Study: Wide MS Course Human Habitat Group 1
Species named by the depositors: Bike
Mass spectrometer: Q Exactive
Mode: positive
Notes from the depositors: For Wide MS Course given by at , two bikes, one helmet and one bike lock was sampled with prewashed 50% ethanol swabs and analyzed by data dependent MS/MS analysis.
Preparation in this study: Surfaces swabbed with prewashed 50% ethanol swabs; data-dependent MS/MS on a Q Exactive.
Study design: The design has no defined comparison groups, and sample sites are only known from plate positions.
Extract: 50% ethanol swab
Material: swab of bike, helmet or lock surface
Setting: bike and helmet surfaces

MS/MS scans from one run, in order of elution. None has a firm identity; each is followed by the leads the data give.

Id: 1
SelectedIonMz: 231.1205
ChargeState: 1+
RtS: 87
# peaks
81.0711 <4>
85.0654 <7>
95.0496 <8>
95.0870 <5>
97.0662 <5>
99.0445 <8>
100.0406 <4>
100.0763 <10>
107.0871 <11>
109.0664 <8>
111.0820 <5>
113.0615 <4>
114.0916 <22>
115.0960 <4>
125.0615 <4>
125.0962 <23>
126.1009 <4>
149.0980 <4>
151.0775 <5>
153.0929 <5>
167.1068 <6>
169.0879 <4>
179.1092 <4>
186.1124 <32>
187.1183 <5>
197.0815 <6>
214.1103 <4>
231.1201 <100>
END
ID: The ion is C9H20NaO5+. This ion alone may not settle the call.

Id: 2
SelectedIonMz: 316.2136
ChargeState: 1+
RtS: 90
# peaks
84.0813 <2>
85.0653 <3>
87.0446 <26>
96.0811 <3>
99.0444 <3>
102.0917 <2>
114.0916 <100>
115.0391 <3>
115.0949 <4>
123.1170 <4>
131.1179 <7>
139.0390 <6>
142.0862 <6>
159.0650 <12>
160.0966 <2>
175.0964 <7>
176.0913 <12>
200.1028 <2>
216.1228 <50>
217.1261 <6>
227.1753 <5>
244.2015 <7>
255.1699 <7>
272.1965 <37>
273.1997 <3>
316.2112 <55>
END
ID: Tentative composition C16H30NO5+. Confidence 0.73.
Annotated peaks: 87.0446 = C4H7O2+; 114.0916 = C6H12NO+; 139.0390 = C7H7O3+; 142.0862 = C7H12NO2+; 159.0650 = C7H11O4+; 175.0964 = C8H15O4+; 176.0913 = C7H14NO4+; 216.1228 = C10H18NO4+; 316.2112 = C16H30NO5+ precursor

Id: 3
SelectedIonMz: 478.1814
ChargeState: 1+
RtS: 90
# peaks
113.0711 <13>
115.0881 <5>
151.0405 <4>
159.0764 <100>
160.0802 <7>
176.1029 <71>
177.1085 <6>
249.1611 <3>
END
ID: By mass alone: 159.0764 C6H11N2O3+, 113.0711 C5H9N2O+.

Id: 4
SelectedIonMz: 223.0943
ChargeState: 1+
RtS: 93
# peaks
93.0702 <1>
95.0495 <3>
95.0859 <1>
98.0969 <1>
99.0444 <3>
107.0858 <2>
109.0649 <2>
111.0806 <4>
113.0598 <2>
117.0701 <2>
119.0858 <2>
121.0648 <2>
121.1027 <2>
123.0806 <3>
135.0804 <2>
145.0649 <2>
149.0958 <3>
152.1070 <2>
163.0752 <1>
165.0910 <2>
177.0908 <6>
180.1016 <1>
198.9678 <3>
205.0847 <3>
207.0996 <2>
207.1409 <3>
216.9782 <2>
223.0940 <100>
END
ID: Tentative composition C10H16NaO4+. Confidence 0.69.
Annotated peaks: 93.0702 = C7H9+; 95.0495 = C6H7O+; 95.0859 = C7H11+; 99.0444 = C5H7O2+; 107.0858 = C8H11+; 109.0649 = C7H9O+; 111.0806 = C7H11O+; 113.0598 = C6H9O2+; 117.0701 = C9H9+; 119.0858 = C9H11+; 121.0648 = C8H9O+; 145.0649 = C10H9O+ loss of H7NaO3; 149.0958 = C10H13O+ loss of H3NaO3; 163.0752 = C10H11O2+ loss of H5NaO2; 165.0910 = C10H13O2+ loss of H3NaO2; 223.0940 = C10H16NaO4+ precursor

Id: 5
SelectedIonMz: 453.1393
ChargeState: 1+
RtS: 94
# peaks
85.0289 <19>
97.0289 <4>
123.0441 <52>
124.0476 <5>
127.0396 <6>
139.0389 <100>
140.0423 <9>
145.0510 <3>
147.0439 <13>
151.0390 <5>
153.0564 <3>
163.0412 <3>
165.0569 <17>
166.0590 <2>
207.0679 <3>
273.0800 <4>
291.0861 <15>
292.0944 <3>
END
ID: Tentatively Catechin 7-O-glucopyranoside, OCC1OC(Oc2cc(O)c3c(c2)OC(c2ccc(O)c(O)c2)C(O)C3)C(O)C(O)C1O or a related isomer (C21H24O11, [M+H]+). Confidence 0.50.
Structure candidates for C21H24O11 [M+H]+, most likely first: Catechin 7-O-glucopyranoside, OCC1OC(Oc2cc(O)c3c(c2)OC(c2ccc(O)c(O)c2)C(O)C3)C(O)C(O)C1O: 0.50; Catechin-5-O-glucoside, OCC1OC(Oc2cc(O)cc3c2CC(O)C(c2ccc(O)c(O)c2)O3)C(O)C(O)C1O: 0.17; Catechin 4'-O-glucopyranoside, OCC1OC(Oc2ccc(C3Oc4cc(O)cc(O)c4CC3O)cc2O)C(O)C(O)C1O: 0.07; Catechin 3'-glucoside, OCC1OC(Oc2cc(C3Oc4cc(O)cc(O)c4CC3O)ccc2O)C(O)C(O)C1O: 0.05; something else: 0.21
Annotated peaks: 85.0289 = C4H5O2+; 97.0289 = C5H5O2+; 123.0441 = C7H7O2+; 127.0396 = C6H7O3+; 139.0389 = C7H7O3+; 147.0439 = C9H7O2+; 151.0390 = C8H7O3+; 291.0861 = C15H15O6+

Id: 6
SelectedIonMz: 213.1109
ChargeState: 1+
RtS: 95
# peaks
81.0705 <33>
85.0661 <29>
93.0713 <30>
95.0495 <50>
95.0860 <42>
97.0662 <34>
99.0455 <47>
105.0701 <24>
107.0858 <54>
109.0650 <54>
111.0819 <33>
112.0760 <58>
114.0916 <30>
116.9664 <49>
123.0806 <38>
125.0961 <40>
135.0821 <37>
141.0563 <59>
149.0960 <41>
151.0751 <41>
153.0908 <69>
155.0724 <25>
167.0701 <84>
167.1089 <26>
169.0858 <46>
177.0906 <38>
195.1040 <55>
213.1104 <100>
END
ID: Losses from the precursor: 2 H2O to 177.0906, C2H6O to 167.0701, C2H4O2 to 153.0908, CH2O2 + H2O to 149.0960. By mass alone: 149.0960 C10H13O+, 109.0650 C7H9O+, 107.0858 C8H11+, 105.0701 C8H9+, 95.0860 C7H11+, 95.0495 C6H7O+, 81.0705 C6H9+.

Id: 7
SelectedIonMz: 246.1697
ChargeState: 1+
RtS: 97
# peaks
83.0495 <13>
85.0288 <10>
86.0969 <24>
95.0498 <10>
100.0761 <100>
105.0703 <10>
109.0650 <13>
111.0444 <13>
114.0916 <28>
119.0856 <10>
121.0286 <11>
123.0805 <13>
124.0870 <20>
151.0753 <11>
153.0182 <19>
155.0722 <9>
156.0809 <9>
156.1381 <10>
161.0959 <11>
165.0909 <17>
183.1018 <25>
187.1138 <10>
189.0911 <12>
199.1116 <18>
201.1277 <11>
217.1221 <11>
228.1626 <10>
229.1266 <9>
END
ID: Tentative composition C12H24NO4+. Confidence 0.81.
Annotated peaks: 83.0495 = C5H7O+; 85.0288 = C4H5O2+; 86.0969 = C5H12N+; 95.0498 = C6H7O+; 100.0761 = C5H10NO+; 105.0703 = C8H9+; 109.0650 = C7H9O+; 111.0444 = C6H7O2+; 114.0916 = C6H12NO+; 119.0856 = C9H11+; 121.0286 = C7H5O2+; 151.0753 = C9H11O2+ loss of C3H13NO2; 156.1381 = C9H18NO+ loss of C3H6O3; 161.0959 = C11H13O+ loss of CH11NO3; 165.0909 = C10H13O2+ loss of C2H11NO2; 183.1018 = C10H15O3+ loss of C2H9NO

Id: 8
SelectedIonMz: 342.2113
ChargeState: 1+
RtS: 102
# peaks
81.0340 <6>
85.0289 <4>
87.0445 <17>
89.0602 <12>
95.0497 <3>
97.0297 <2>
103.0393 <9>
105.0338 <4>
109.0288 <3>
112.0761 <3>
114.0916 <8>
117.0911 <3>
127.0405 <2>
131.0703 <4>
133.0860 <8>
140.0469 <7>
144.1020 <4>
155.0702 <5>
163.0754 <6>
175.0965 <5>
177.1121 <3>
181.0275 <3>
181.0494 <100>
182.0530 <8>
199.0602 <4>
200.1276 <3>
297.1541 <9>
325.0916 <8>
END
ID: Tentative composition C14H32NO8+. Confidence 0.67.
Annotated peaks: 81.0340 = C5H5O+; 85.0289 = C4H5O2+; 87.0445 = C4H7O2+; 89.0602 = C4H9O2+; 103.0393 = C4H7O3+; 131.0703 = C6H11O3+; 133.0860 = C6H13O3+; 155.0702 = C8H11O3+; 163.0754 = C10H11O2+; 175.0965 = C8H15O4+; 181.0494 = C9H9O4+; 297.1541 = C12H25O8+ loss of C2H7N

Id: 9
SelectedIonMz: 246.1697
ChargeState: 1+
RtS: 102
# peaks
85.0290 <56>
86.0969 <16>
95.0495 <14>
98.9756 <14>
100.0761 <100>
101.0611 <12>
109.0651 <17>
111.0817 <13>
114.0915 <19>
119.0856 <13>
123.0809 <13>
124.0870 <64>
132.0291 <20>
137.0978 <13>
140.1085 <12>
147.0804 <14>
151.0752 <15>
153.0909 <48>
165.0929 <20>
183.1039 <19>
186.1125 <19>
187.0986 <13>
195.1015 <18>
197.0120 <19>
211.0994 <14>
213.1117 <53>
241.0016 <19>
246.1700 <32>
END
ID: Tentative composition C12H24NO4+.

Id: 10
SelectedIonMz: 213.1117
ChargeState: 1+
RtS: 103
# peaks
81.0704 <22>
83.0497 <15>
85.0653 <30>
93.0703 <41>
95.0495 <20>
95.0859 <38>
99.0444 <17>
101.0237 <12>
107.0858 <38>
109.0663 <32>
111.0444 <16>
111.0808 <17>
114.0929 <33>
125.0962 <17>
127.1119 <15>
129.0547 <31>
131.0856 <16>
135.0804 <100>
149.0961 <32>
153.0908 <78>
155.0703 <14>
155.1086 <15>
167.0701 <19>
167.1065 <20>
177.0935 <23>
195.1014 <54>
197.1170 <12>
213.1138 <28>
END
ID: Ion C11H17O4+, likely [M+H]+ of C11H16O4; structure open. A better scan would help confirm this. Confidence 0.71.
Annotated peaks: 81.0704 = C6H9+; 83.0497 = C5H7O+; 85.0653 = C5H9O+; 93.0703 = C7H9+; 95.0495 = C6H7O+; 95.0859 = C7H11+; 99.0444 = C5H7O2+; 101.0237 = C4H5O3+; 107.0858 = C8H11+; 111.0444 = C6H7O2+; 111.0808 = C7H11O+; 127.1119 = C8H15O+ loss of C3H2O3; 129.0547 = C6H9O3+ loss of C5H8O; 131.0856 = C10H11+ loss of CH6O4; 149.0961 = C10H13O+ loss of CH2O2 + H2O; 153.0908 = C9H13O2+ loss of C2H4O2; 155.0703 = C8H11O3+ loss of C3H6O; 167.0701 = C9H11O3+ loss of C2H6O; 167.1065 = C10H15O2+ loss of CH2O2; 195.1014 = C11H15O3+ loss of H2O; 213.1138 = C11H17O4+ precursor

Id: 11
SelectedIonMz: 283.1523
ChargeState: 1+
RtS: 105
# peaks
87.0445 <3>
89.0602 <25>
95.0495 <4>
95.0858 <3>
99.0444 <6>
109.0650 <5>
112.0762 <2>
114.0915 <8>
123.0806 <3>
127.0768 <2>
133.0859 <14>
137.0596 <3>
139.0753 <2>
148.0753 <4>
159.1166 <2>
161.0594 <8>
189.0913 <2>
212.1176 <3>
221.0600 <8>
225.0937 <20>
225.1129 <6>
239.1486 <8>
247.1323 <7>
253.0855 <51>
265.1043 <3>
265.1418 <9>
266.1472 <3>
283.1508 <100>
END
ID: Tentative composition C13H24NaO5+.

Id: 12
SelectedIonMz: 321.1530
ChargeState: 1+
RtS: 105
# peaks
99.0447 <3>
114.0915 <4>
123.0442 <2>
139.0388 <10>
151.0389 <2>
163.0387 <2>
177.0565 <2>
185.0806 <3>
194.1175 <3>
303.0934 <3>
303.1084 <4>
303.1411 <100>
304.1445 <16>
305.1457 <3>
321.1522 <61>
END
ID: By mass alone: 139.0388 C7H7O3+. Ranked ion formulas (unconfirmed): C18H25O3S+, score 0.38.

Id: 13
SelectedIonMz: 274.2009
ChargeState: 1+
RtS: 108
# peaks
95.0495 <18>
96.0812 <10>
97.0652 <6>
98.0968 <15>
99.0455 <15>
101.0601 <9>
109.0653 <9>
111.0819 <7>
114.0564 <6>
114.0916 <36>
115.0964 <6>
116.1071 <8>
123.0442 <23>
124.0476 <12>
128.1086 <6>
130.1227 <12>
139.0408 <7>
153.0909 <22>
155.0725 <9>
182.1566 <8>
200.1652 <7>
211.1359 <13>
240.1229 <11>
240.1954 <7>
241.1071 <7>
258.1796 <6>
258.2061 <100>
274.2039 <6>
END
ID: Tentative composition C14H28NO4+. A better scan would help confirm this.

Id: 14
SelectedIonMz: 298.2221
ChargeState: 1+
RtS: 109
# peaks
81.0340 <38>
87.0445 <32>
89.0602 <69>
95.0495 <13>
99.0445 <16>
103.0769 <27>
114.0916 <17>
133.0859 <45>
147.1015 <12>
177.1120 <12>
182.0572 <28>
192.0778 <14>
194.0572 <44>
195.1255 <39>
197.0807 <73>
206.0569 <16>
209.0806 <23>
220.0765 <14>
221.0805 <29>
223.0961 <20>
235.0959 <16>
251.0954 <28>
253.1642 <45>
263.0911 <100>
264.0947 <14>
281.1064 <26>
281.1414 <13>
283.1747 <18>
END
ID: Tentative composition C13H32NO6+. A better scan would help confirm this. Some main peaks are unassigned, so the spectrum may be mixed.

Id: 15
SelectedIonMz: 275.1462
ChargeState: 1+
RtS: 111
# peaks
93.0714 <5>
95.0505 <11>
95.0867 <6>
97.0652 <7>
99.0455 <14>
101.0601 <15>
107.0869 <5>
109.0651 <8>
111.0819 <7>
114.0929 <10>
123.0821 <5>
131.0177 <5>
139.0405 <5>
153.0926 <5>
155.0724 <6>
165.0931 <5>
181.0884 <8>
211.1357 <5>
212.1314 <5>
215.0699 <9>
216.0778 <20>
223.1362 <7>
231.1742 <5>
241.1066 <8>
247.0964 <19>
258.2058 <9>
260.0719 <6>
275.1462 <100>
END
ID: The ion is C11H24NaO6+. This ion alone may not settle the call.

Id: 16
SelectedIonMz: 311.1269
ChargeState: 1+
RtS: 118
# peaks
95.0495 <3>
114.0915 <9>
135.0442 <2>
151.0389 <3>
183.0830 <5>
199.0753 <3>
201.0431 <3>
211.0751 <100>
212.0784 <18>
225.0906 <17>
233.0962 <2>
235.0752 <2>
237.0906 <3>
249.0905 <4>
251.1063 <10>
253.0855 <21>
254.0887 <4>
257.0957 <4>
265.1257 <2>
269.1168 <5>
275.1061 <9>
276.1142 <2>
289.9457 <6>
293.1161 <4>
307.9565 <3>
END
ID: Tentative composition C19H19O4+. The call may need more than this one scan. Confidence 0.55.
Annotated peaks: 211.0751 = C14H11O2+; 225.0906 = C15H13O2+ loss of C4H6O2; 249.0905 = C17H13O2+ loss of C2H6O2; 251.1063 = C17H15O2+ loss of C2H4O2; 253.0855 = C16H13O3+ loss of C3H6O; 257.0957 = C19H13O+ loss of 3 H2O; 269.1168 = C17H17O3+ loss of C2H2O; 275.1061 = C19H15O2+ loss of 2 H2O

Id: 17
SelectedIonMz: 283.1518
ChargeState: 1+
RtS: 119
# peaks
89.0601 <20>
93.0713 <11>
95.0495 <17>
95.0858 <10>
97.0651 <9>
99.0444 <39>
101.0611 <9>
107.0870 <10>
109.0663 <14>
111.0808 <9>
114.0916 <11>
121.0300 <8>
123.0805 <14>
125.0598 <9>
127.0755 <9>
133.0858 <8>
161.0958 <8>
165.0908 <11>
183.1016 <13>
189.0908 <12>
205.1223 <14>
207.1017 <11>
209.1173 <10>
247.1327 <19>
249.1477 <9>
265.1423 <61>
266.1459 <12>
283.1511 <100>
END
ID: Ion C13H24NaO5+, likely [M+Na]+ of C13H24O5; structure open. A better scan would help confirm this. Confidence 0.76.
Annotated peaks: 89.0601 = C4H9O2+; 95.0495 = C6H7O+; 95.0858 = C7H11+; 97.0651 = C6H9O+; 99.0444 = C5H7O2+; 111.0808 = C7H11O+; 125.0598 = C7H9O2+; 127.0755 = C7H11O2+; 133.0858 = C6H13O3+; 161.0958 = C11H13O+; 165.0908 = C10H13O2+; 183.1016 = C10H15O3+; 205.1223 = C13H17O2+ loss of H7NaO3; 209.1173 = C12H17O3+ loss of CH7NaO2; 265.1423 = C13H22NaO4+ loss of H2O; 283.1511 = C13H24NaO5+ precursor

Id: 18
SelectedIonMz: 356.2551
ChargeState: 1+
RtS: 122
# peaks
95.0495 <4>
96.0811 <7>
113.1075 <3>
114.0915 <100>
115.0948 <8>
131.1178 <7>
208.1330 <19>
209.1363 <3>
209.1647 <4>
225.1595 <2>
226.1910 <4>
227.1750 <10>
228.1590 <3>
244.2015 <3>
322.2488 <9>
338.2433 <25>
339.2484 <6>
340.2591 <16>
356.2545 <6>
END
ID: Ion C18H34N3O4+, likely [M+H]+ of C18H33N3O4; structure open. Confidence 0.81.
Structure candidates for C18H33N3O4 [M+H]+, most likely first: CC(=O)CCCC(=O)NCCCCCC(=O)NCCCCCC(N)=O (in silico): 0.13; something else: 0.87
Annotated peaks: 96.0811 = C6H10N+; 114.0915 = C6H12NO+; 131.1178 = C6H15N2O+; 208.1330 = C12H18NO2+; 227.1750 = C12H23N2O2+; 338.2433 = C18H32N3O3+ loss of H2O; 356.2545 = C18H34N3O4+ precursor

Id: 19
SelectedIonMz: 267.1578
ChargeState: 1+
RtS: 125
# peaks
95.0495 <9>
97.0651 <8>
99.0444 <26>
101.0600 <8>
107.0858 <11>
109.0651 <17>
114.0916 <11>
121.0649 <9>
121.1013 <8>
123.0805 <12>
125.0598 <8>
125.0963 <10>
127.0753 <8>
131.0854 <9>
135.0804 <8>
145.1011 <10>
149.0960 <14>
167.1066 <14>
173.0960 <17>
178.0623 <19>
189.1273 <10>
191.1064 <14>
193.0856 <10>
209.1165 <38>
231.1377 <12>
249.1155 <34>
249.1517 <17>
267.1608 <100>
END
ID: The ion is C15H23O4+. A better scan would help confirm this. Confidence 0.91.
Annotated peaks: 95.0495 = C6H7O+; 97.0651 = C6H9O+; 99.0444 = C5H7O2+; 101.0600 = C5H9O2+; 107.0858 = C8H11+; 109.0651 = C7H9O+; 121.0649 = C8H9O+; 121.1013 = C9H13+; 125.0598 = C7H9O2+; 127.0753 = C7H11O2+; 131.0854 = C10H11+; 145.1011 = C11H13+; 149.0960 = C10H13O+; 167.1066 = C10H15O2+; 173.0960 = C12H13O+ loss of C3H10O3; 178.0623 = C10H10O3+•; 189.1273 = C13H17O+ loss of C2H6O3; 191.1064 = C12H15O2+ loss of C3H8O2; 193.0856 = C11H13O3+ loss of C4H10O; 209.1165 = C12H17O3+ loss of C3H6O; 231.1377 = C15H19O2+ loss of 2 H2O; 267.1608 = C15H23O4+ precursor
